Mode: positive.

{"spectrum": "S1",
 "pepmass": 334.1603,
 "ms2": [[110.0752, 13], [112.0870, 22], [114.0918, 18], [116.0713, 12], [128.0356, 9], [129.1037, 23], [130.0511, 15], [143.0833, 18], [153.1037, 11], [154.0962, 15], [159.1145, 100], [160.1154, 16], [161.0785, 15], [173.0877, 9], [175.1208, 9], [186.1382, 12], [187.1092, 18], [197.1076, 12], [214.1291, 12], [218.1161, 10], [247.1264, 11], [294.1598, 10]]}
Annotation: Neutral losses: C6H12O6 to 154.0962. Fragments with one fitting formula: 154.0962 C7H12N3O+, 116.0713 C5H10NO2+, 114.0918 C6H12NO+. RT = 94 s

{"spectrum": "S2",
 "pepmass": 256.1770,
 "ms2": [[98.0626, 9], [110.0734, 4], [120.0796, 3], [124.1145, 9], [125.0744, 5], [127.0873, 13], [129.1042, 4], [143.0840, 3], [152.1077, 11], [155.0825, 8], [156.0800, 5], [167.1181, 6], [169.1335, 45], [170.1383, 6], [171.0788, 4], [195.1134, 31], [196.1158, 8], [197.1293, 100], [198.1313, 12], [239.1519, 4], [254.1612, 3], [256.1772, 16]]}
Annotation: Fragments with one fitting formula: 169.1335 C9H17N2O+, 167.1181 C9H15N2O+. RT = 109 s

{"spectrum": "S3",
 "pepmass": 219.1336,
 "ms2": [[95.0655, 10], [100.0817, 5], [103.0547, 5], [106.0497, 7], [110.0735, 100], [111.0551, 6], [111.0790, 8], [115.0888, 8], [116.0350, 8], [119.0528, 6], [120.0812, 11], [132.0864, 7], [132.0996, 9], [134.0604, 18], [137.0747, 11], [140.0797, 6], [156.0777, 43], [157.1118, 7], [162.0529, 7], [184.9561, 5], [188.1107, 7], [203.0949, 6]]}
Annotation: Composition C9H19N2O4+; not identified further. This scan alone may not settle the call. RT = 135 s

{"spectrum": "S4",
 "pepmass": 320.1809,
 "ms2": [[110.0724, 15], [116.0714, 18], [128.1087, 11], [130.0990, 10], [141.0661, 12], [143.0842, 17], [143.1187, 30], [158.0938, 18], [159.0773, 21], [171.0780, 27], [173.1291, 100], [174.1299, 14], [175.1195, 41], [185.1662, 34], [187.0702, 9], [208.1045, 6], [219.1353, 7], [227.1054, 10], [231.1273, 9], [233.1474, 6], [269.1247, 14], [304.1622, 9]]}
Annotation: Unassigned. RT = 138 s

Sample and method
Source: Staphylococcus aureus
Mass spectrometer: maXis
Study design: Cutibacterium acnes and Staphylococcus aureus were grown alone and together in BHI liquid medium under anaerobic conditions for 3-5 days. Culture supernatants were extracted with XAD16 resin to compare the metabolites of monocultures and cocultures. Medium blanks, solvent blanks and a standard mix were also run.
Treatment: monoculture
Material: culture supernatant XAD16 extract
Strain: JE2
Method: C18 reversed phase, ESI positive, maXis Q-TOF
Medium: BHI liquid medium
Setting: anaerobic culture
Project: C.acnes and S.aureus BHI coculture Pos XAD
